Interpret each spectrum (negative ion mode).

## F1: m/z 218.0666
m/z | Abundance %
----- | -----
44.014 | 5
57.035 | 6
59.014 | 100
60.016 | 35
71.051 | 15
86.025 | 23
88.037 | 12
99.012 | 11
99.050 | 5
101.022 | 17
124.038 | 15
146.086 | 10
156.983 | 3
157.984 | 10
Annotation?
Small ions: 86.025 C3H4NO2-, 59.014 C2H3O2-, 57.035 C3H5O-. The spectrum may be mixed. It comes off at 264 s. Collision energy 30.

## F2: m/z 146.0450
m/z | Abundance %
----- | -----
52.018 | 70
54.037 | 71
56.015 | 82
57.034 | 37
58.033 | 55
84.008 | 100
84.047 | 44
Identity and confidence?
C5H8NO4-; most likely C5H9NO4 as [M-H]-. No structure assigned. It comes off at 267 s. Collision energy 30.
Peak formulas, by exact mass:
84.008 C3H2NO2- (C2H6O2 lost)
57.034 C3H5O- (C2H3NO3 lost)
56.015 C2H2NO- (C3H6O3 lost)
54.037 C3H4N- (C2H4O4 lost)
52.018 C3H2N- (C2H6O4 lost)
Structure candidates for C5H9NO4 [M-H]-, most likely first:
2-formamido-3-hydroxybutanoic acid, CC(O)C(NC=O)C(=O)O 12%
4-[(1R)-1,2-dihydroxyethyl]-1,3-oxazolidin-2-one, O=C1NC(C(O)CO)CO1 5%
something else 83%

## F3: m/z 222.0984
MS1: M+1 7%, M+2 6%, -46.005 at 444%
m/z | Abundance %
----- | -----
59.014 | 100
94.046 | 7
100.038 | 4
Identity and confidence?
Ion formula C8H16NO6-; adduct and structure open. This scan alone may not settle the call. It comes off at 267 s. Collision energy 30.
Peak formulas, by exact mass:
59.014 C2H3O2-

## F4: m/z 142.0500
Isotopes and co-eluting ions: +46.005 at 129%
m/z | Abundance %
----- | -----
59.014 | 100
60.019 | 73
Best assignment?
C6H8NO3-; most likely C6H9NO3 as [M-H]-. No structure assigned. It comes off at 267 s. Collision energy 30.
Peak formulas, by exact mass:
59.014 C2H3O2- (C4H5NO lost)

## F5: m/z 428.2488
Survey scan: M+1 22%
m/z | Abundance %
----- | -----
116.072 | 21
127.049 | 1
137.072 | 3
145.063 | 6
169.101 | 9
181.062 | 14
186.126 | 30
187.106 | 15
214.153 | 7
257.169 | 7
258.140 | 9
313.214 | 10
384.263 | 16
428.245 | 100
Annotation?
Losses from the precursor: CO2 to 384.263. Small ions: 116.072 C5H10NO2-. It comes off at 264 s. Collision energy 30.

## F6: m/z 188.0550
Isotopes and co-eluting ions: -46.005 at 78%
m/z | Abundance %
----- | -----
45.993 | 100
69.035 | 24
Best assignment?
Ion formula C7H10NO5-; adduct and structure open. This ion alone may not settle the call. It comes off at 267 s. Collision energy 30.
Peak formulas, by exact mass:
69.035 C4H5O-

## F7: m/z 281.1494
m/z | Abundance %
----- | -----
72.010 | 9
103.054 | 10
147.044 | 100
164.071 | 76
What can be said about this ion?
Small ions: 72.010 C2H2NO2-. The spectrum may be mixed. It comes off at 262 s. Collision energy 30.

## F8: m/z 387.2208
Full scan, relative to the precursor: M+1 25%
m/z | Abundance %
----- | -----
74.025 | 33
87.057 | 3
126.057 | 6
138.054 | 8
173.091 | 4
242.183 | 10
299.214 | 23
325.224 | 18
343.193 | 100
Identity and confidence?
Ion formula C17H31N4O6-; adduct and structure open. This scan alone may not settle the call. Much of the strong signal is not assigned to this ion. It comes off at 267 s. Collision energy 30.

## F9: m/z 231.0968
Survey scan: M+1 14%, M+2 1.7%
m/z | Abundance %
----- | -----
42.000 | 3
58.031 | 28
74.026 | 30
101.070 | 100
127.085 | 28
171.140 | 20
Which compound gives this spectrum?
Best ion formula, uncertain: C9H15N2O5-. This scan alone may not settle the call. It comes off at 265 s. Collision energy 30.

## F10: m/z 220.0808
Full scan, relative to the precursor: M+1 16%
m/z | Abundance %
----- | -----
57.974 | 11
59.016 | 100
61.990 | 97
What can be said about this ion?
Best ion formula, uncertain: C8H14NO6-. This scan alone may not settle the call. Much of the strong signal is not assigned to this ion. It comes off at 266 s. Collision energy 30.

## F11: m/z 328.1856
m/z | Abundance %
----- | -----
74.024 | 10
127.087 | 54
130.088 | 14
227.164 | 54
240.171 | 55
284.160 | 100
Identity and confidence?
Best ion formula, uncertain: C15H26N3O5-. This ion alone may not settle the call. It comes off at 267 s. Collision energy 30.
Peak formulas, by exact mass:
284.160 C13H22N3O4- (C2H4O lost)
240.171 C12H22N3O2- (C3H4O3 lost)
227.164 C13H23O3-
130.088 C6H12NO2-
127.087 C6H11N2O-
74.024 C2H4NO2-

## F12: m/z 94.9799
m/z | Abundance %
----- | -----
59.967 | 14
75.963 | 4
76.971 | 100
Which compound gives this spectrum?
Ion formula CH3O3S-; adduct and structure open. This scan alone may not settle the call. It comes off at 268 s. Collision energy 30.
Peak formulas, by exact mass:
76.971 CHO2S- (H2O lost)
Structure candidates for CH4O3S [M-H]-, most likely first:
Methanesulfonic acid, CS(=O)(=O)O 11%
hydroxymethanesulfinic acid, O=S(O)CO 3%
sulfanylmethanetriol, OC(O)(O)S 3%
something else 83%

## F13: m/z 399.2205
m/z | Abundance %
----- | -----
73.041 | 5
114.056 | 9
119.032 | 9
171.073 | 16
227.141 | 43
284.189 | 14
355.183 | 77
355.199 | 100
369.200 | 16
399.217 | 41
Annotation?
C18H31N4O6-; most likely C18H32N4O6 as [M-H]-. No structure assigned. This scan alone may not settle the call. It comes off at 266 s. Collision energy 30.
Peak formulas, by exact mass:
355.199 C16H27N4O5- (C2H4O lost)
355.183 C17H27N2O6- (CH4N2 lost)
284.189 C15H26NO4-
227.141 C11H19N2O3-
114.056 C5H8NO2-
73.041 C2H5N2O-

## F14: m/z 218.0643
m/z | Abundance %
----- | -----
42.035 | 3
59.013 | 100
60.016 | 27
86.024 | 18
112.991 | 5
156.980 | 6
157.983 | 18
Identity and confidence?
Small ions: 86.024 C3H4NO2-, 59.013 C2H3O2-. Ranked ion formulas (unconfirmed): C8H12NO6- (score 0.21, explains 56%). The spectrum may be mixed. It comes off at 266 s. Collision energy 30.

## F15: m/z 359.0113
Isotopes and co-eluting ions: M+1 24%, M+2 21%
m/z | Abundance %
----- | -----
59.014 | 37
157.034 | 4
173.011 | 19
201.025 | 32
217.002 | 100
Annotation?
Small ions: 59.014 C2H3O2-. Ranked ion formulas (unconfirmed): C10H15O10S2- (score 0.59, explains 93%); C13H13O8P2- (score 0.18, explains 93%). The first would be C10H16O10S2 as [M-H]-. It comes off at 266 s. Collision energy 30.

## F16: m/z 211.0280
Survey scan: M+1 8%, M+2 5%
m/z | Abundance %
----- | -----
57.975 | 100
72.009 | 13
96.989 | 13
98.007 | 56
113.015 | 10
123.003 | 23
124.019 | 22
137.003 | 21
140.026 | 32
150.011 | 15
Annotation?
C7H7N4O2S-; most likely C7H8N4O2S as [M-H]-. No structure assigned. It comes off at 267 s. Collision energy 30.
Peak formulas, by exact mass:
150.011 C6H4N3S- (CH3NO2 lost)
123.003 C5H3N2S- (C2H4N2O2 lost)
98.007 C4H4NS-
72.009 C2H2NO2-
57.975 CNS-

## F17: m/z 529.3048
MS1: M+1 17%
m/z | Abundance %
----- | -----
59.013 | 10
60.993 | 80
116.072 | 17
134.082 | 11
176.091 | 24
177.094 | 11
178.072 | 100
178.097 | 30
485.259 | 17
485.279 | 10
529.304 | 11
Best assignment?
Small ions: 116.072 C5H10NO2-, 59.013 C2H3O2-. It comes off at 263 s. Collision energy 30.

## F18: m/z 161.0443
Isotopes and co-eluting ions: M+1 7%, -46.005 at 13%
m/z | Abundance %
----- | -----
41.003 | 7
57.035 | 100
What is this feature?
Ion formula C6H9O5-; adduct and structure open. It comes off at 264 s. Collision energy 30.
Peak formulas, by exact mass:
57.035 C3H5O-
41.003 C2HO-

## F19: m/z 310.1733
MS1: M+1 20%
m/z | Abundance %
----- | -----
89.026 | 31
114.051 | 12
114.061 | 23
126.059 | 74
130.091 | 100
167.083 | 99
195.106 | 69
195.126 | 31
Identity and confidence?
Best ion formula, uncertain: C15H24N3O4-. This scan alone may not settle the call. It comes off at 267 s. Collision energy 30.
Peak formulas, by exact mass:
167.083 C8H11N2O2-

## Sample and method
Instrument: ABI Sciex 6600 TripleTOF
Run type: pooled QC
Method: HILIC, negative mode
Run details: material: Holobiont; sample source: holobiont; chromatography: HILIC; ACQUITY UPLC BEH Amide (100 x 2.1mm,1.7um)
Dataset: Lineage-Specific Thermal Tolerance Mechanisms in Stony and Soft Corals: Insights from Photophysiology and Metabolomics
